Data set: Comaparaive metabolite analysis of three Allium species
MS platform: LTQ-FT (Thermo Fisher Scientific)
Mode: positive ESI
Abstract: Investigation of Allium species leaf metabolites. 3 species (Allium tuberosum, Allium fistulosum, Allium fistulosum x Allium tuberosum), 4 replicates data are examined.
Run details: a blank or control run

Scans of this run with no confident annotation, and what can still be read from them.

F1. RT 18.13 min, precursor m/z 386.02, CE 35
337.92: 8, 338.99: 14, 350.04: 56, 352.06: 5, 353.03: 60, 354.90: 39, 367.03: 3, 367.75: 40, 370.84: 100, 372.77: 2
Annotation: Likely inorganic or metal-containing ion. This scan alone may not settle the call. Estimated probability 0.78.

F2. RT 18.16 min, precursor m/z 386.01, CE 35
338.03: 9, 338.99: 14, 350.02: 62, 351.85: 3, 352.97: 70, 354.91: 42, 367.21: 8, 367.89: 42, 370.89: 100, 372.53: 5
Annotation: Likely inorganic or metal-containing ion. This scan alone may not settle the call. Estimated probability 0.78.

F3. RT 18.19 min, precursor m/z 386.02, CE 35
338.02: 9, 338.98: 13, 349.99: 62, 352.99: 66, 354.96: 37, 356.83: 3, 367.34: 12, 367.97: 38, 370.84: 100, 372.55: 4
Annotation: Likely inorganic or metal-containing ion. This scan alone may not settle the call. Estimated probability 0.78.

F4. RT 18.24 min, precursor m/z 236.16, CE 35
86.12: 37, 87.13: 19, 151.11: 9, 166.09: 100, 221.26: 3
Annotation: Tentative composition C14H22NO2+. The call may need more than this one scan. Estimated probability 0.73.
Chance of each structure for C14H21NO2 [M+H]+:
0.49 Padimate A, CCCCCOC(=O)c1ccc(N(C)C)cc1
0.51 something else

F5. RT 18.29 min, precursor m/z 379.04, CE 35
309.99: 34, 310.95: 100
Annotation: Likely inorganic or metal-containing ion. This scan alone may not settle the call. Estimated probability 0.78.

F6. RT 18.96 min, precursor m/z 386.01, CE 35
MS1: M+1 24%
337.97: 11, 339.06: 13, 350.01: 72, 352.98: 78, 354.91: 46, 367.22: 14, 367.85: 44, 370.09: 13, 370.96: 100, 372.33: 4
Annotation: Likely inorganic or metal-containing ion. This scan alone may not settle the call. Estimated probability 0.78.

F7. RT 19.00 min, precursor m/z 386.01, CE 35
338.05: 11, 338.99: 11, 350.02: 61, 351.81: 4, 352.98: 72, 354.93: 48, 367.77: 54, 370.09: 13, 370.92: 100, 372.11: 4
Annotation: Likely inorganic or metal-containing ion. This scan alone may not settle the call. Estimated probability 0.78.

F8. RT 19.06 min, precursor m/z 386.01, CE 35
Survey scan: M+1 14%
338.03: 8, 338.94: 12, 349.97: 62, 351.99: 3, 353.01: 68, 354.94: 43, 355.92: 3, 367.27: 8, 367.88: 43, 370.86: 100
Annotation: Likely inorganic or metal-containing ion. This scan alone may not settle the call. Estimated probability 0.78.

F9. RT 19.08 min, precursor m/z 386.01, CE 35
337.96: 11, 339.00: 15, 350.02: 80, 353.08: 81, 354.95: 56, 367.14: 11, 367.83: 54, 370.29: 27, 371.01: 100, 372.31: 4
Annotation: Likely inorganic or metal-containing ion. This scan alone may not settle the call. Estimated probability 0.78.

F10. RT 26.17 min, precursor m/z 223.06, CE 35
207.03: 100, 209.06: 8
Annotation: Likely siloxane background ion. This scan alone may not settle the call. Estimated probability 0.93. The spectrum may be mixed.

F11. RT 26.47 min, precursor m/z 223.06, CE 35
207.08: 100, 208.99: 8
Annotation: Likely siloxane background ion. This scan alone may not settle the call. Estimated probability 0.93. The spectrum may be mixed.

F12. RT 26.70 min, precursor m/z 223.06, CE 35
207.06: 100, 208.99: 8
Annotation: Likely siloxane background ion. This scan alone may not settle the call. Estimated probability 0.93.

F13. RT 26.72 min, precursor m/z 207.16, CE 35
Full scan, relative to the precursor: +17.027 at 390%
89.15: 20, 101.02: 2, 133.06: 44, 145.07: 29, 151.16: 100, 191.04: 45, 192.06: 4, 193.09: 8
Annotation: Tentative composition C10H23O4+. The call may need more than this one scan.

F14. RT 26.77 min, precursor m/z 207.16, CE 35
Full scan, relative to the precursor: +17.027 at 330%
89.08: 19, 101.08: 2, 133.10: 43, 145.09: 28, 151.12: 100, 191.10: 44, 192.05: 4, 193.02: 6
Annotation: Tentative composition C10H23O4+. The call may need more than this one scan.

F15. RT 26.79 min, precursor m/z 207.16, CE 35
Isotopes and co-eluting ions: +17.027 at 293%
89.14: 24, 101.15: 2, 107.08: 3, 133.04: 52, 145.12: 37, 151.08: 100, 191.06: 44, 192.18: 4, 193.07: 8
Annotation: Tentative composition C10H23O4+. The call may need more than this one scan.

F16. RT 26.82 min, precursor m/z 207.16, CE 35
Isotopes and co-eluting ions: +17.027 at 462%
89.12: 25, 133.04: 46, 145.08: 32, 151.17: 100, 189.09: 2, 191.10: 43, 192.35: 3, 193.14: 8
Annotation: Tentative composition C10H23O4+. The call may need more than this one scan.

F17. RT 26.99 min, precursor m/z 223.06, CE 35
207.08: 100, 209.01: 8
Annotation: Likely siloxane background ion. This scan alone may not settle the call. Estimated probability 0.93.

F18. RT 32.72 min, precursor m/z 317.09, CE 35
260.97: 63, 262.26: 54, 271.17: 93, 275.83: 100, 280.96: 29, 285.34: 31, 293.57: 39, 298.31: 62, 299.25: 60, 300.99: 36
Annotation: Tentative composition C14H13N4O5+. The call may need more than this one scan.

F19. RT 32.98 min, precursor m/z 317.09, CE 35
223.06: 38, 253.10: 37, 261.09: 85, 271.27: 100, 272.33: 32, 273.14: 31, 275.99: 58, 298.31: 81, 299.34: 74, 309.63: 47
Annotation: Tentative composition C14H13N4O5+. The call may need more than this one scan.

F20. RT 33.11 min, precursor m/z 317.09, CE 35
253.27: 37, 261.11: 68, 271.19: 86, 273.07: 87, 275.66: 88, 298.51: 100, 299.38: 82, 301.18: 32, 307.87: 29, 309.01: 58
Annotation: Tentative composition C14H13N4O5+. The call may need more than this one scan.

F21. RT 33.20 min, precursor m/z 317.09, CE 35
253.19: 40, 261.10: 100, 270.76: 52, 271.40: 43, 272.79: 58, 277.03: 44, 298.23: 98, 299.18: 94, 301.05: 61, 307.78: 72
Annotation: Tentative composition C14H13N4O5+. The call may need more than this one scan.

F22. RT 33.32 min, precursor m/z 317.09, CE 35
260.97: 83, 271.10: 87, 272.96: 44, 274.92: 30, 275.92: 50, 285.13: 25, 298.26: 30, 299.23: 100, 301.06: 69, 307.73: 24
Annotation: Tentative composition C14H13N4O5+. The call may need more than this one scan.

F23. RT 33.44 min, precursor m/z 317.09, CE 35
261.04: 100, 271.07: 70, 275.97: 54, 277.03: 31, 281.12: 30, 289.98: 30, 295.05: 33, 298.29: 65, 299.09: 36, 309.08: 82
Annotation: Tentative composition C14H13N4O5+. The call may need more than this one scan.

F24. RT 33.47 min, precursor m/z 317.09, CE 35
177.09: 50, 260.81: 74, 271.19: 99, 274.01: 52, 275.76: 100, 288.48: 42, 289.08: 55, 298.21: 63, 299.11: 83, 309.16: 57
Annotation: Tentative composition C14H13N4O5+. The call may need more than this one scan.

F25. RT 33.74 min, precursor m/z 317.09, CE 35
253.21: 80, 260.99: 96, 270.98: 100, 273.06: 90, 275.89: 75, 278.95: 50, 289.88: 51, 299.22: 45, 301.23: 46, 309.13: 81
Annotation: Tentative composition C14H13N4O5+. The call may need more than this one scan.

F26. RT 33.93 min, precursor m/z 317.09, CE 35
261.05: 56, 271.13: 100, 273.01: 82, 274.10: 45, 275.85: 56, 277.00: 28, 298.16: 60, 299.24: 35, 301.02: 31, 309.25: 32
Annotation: Tentative composition C14H13N4O5+. The call may need more than this one scan.

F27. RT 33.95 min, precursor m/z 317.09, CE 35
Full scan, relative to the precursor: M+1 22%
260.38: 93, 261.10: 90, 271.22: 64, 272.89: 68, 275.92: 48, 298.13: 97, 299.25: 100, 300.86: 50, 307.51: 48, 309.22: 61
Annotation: Tentative composition C14H13N4O5+. The call may need more than this one scan.

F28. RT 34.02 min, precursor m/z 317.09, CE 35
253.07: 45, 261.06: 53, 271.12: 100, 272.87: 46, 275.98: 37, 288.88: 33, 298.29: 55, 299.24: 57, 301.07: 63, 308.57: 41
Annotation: Tentative composition C14H13N4O5+. The call may need more than this one scan.

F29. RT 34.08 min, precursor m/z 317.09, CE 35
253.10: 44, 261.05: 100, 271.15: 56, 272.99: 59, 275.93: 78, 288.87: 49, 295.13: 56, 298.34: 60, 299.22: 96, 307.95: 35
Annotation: Tentative composition C14H13N4O5+. The call may need more than this one scan.

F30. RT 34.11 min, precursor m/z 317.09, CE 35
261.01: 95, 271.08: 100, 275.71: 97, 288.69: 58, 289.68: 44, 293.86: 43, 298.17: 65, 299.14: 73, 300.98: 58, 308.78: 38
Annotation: Tentative composition C14H13N4O5+. The call may need more than this one scan.
